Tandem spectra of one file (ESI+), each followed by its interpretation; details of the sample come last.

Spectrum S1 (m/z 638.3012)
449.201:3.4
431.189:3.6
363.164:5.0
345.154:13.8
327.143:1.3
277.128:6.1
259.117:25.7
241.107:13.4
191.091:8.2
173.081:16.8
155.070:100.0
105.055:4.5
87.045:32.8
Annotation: [M+NH4]+ of C28H44O15, probably CC(O)CC(=O)OC(C)CC(=O)OC(C)CC(=O)OC(C)CC(=O)OC(C)CC(=O)OC(C)CC(=O)OC(C)CC(=O)O. Class: Carboxylic acids and derivatives. RT = 527 s.
Chance of each structure for C28H44O15 [M+NH4]+: CC(O)CC(=O)OC(C)CC(=O)OC(C)CC(=O)OC(C)CC(=O)OC(C)CC(=O)OC(C)CC(=O)OC(C)CC(=O)O: 75% | something else: 25%

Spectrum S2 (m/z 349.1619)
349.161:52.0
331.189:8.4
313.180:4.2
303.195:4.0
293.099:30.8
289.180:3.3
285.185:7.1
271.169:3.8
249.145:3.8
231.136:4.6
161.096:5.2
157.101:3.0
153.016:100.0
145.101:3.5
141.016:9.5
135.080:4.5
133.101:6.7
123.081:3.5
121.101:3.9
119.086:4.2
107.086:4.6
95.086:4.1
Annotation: Fragments: 153.016 C5H6NaO4+, 141.016 C4H6NaO4+, 133.101 C10H13+. C17H26NaO6+; most likely C17H26O6 as [M+Na]+. No structure assigned. RT = 532 s

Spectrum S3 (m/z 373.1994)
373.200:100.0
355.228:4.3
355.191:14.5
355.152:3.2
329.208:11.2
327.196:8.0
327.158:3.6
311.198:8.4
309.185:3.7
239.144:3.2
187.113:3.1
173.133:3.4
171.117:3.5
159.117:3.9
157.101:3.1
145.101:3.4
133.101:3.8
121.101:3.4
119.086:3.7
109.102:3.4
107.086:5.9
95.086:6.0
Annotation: Tentative composition C20H30NaO5+. This scan alone may not settle the call. RT = 533 s

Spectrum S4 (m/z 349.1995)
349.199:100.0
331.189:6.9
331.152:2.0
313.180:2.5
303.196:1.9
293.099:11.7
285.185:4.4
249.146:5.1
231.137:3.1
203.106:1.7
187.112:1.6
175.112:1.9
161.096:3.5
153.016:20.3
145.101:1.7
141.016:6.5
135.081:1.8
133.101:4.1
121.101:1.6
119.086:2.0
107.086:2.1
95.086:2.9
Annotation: Mass differences fit H2O to 331.189, 2 H2O to 313.180, CH2O2 + H2O to 285.185. Low-mass fragments fit 145.101 C11H13+, 133.101 C10H13+, 121.101 C9H13+, 119.086 C9H11+, 107.086 C8H11+, 95.086 C7H11+. RT = 534 s

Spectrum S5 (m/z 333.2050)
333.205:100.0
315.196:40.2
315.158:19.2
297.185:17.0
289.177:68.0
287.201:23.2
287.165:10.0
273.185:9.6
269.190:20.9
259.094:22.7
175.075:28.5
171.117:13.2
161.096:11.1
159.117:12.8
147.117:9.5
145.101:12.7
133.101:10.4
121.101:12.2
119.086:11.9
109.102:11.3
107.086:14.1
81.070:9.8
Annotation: Peaks explained: 315.196 C20H27O3+, 287.201 C19H27O2+, 269.190 C19H25O+, 175.075 C11H11O2+. C20H29O4+; most likely C20H28O4 as [M+H]+. No structure assigned. RT = 538 s

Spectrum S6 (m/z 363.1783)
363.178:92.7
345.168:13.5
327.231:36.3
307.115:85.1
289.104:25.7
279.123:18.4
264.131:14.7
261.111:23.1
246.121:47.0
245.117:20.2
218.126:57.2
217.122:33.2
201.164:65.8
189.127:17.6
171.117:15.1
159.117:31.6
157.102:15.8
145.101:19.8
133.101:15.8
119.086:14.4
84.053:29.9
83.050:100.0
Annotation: C18H28NaO6+; most likely C18H28O6 as [M+Na]+. No structure assigned. This scan alone may not settle the call. RT = 545 s

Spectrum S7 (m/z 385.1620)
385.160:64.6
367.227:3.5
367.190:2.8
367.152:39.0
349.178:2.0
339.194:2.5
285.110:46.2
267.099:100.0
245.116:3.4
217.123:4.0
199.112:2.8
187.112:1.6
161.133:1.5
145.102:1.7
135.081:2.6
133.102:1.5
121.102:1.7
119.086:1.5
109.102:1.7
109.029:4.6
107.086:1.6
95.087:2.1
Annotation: Formula candidates: C15H30O9P+ (score 0.65, explains 77%); C20H26NaO6+ (score 0.23, explains 77%). The first would be C15H29O9P as [M+H]+. Under C15H30O9P+: assigned ions: 285.110 C10H22O7P+, 267.099 C10H20O6P+. Mass differences fit H2O to 367.152. RT = 546 s

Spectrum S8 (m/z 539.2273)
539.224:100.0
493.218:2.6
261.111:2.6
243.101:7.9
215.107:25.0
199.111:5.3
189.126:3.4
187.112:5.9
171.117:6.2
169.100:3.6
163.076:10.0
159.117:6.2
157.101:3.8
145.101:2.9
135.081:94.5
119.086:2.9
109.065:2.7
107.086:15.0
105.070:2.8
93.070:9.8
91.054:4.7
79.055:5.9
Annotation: Low-mass fragments fit 171.117 C13H15+, 159.117 C12H15+, 107.086 C8H11+, 93.070 C7H9+. RT = 546 s

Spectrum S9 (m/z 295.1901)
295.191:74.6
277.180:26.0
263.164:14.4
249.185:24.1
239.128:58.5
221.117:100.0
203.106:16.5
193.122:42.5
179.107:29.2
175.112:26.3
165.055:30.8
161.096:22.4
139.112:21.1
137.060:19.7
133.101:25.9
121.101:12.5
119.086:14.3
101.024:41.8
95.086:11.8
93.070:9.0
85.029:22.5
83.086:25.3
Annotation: Peaks explained: 239.128 C13H19O4+, 221.117 C13H17O3+. C17H27O4+; most likely C17H26O4 as [M+H]+. No structure assigned. RT = 547 s

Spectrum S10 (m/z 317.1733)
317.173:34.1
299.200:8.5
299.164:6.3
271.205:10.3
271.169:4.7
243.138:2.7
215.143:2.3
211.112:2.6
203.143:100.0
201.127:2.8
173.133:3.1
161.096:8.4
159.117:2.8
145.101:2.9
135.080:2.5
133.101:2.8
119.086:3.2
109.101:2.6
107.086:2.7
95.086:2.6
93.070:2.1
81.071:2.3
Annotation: Tentative composition C19H25O4+. This scan alone may not settle the call. RT = 551 s

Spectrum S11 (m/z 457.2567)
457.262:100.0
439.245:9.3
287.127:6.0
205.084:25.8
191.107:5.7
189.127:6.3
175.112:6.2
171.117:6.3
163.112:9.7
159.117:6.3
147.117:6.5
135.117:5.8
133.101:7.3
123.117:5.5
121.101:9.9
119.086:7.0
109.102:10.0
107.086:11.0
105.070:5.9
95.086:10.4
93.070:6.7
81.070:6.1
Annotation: Low-mass fragments fit 163.112 C11H15O+, 133.101 C10H13+, 121.101 C9H13+, 119.086 C9H11+, 109.102 C8H13+, 107.086 C8H11+, 95.086 C7H11+, 93.070 C7H9+. RT = 551 s

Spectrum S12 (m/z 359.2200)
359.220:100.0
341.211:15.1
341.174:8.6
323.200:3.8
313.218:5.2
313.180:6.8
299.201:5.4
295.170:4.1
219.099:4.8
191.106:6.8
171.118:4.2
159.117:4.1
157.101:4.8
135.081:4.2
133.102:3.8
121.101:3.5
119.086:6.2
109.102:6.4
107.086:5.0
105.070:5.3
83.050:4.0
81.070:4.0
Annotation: Tentative composition C20H32NaO4+. This scan alone may not settle the call. RT = 552 s

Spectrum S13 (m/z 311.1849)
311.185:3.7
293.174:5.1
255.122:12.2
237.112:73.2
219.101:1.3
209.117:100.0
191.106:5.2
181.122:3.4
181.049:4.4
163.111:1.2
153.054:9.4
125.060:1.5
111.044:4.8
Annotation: Tentative composition C17H27O5+. RT = 552 s

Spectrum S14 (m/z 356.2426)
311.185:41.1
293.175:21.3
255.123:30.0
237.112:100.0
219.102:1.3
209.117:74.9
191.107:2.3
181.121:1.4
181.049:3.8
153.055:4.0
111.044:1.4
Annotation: Fragment formulas: 311.185 C17H27O5+, 209.117 C12H17O3+. C19H34NO5+; most likely C19H30O5 as [M+NH4]+. No structure assigned. RT = 553 s

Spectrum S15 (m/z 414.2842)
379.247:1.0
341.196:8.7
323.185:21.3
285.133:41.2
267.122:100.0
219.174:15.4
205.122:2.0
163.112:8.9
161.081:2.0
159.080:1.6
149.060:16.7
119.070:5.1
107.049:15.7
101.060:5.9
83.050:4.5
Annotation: Fragments: 285.133 C14H21O6+, 149.060 C9H9O2+, 107.049 C7H7O+. Composition C22H40NO6+; not identified further. Some main peaks are unassigned, so the spectrum may be mixed. RT = 555 s

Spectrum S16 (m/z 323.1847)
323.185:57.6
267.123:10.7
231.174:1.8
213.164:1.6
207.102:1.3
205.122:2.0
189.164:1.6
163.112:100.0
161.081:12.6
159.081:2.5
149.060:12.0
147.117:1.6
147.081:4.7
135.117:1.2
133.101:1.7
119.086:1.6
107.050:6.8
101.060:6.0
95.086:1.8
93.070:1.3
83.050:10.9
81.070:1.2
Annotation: Peaks explained: 163.112 C11H15O+, 161.081 C7H13O4+, 149.060 C9H9O2+, 83.050 C5H7O+. Tentative composition C18H27O5+. RT = 556 s.
Chance of each structure for C18H26O5 [M+H]+: CC(C)(C)c1cc(CCC(=O)OCC2(CO)COC2)ccc1O (in silico): 14% | something else: 86%

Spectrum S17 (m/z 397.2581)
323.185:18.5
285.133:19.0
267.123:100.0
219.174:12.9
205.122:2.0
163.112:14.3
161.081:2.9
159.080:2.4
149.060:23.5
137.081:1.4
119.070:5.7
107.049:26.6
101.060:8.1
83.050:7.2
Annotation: Fragments: 323.185 C18H27O5+, 285.133 C14H21O6+, 267.123 C14H19O5+, 163.112 C11H15O+, 149.060 C9H9O2+, 107.049 C7H7O+. [M+H]+ of C22H36O6, probably CC(C)(C)c1cc(CCC(=O)OCC(CO)(CO)CO)cc(C(C)(C)C)c1O. Class: Fatty Acyls. RT = 557 s.
Chance of each structure for C22H36O6 [M+H]+: CC(C)(C)c1cc(CCC(=O)OCC(CO)(CO)CO)cc(C(C)(C)C)c1O: 71% | CC(C)(C)c1cc(CCC(=O)C(O)C(CO)(CO)CO)cc(C(C)(C)C)c1O: 3% | something else: 26%

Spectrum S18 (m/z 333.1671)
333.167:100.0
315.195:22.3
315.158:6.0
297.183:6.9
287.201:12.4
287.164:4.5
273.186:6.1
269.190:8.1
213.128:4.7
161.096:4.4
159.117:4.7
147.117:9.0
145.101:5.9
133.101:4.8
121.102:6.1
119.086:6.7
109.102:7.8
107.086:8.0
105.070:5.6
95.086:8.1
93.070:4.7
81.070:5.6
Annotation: Tentative composition C17H26NaO5+. This scan alone may not settle the call. RT = 560 s

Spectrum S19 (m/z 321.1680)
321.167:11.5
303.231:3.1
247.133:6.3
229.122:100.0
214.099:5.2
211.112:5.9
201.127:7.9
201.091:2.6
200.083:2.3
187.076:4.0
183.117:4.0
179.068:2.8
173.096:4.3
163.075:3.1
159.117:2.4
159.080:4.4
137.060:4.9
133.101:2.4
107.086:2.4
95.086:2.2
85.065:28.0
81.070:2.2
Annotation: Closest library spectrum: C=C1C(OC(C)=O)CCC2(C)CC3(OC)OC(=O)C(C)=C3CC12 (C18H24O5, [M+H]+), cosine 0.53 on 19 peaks; too weak to name it. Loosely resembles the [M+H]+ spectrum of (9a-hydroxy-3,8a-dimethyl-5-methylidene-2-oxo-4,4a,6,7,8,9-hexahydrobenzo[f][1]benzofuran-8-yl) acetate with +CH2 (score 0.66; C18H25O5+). Low-mass fragments fit 85.065 C5H9O+. RT = 562 s

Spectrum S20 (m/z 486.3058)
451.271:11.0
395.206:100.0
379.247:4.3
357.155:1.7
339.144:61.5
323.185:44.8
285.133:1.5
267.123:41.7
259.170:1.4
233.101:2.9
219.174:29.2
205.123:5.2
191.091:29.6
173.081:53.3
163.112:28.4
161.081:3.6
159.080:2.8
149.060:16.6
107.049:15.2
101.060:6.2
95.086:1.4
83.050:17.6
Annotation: Fragments: 323.185 C18H27O5+, 267.123 C14H19O5+, 219.174 C15H23O+, 191.091 C8H15O5+, 173.081 C8H13O4+, 163.112 C11H15O+. C25H44NO8+; most likely C25H40O8 as [M+NH4]+. No structure assigned. RT = 563 s

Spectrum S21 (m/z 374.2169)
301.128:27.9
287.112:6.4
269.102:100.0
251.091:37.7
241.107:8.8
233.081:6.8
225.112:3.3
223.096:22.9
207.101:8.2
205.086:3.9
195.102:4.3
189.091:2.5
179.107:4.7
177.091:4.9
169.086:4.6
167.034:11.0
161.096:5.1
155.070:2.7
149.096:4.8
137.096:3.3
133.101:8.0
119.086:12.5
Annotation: Peaks explained: 301.128 C14H21O7+, 287.112 C13H19O7+, 241.107 C12H17O5+, 167.034 C8H7O4+, 133.101 C10H13+, 119.086 C9H11+. C18H32NO7+; most likely C18H28O7 as [M+NH4]+. No structure assigned. Some main peaks are unassigned, so the spectrum may be mixed. RT = 564 s

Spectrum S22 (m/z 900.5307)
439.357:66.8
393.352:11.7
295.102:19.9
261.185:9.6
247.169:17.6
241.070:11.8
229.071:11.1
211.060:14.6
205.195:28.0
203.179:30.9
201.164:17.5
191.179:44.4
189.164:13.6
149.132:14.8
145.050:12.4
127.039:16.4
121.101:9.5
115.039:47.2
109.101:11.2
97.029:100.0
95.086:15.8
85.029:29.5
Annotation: Fragment formulas: 439.357 C30H47O2+, 97.029 C5H5O2+. [M+NH4]+ of C46H74O16; a weak lead is CC1(C)CCC2(C(=O)O)CCC3(C)C(=CCC4C5(C)CCC(OC6OCC(O)C(O)C6OC6OCC(O)C(OC7OC(CO)C(O)C(O)C7O)C6O)C(C)(C)C5CCC43C)C2C1 or something close to it. Class: Prenol lipids. RT = 566 s

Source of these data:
Source given for the study: environmental samples
Mass spectrometer: Q Exactive
Preparation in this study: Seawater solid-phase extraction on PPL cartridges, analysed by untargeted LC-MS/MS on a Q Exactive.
Material: coastal sea water DOM
Extract: PPL solid-phase extraction
Data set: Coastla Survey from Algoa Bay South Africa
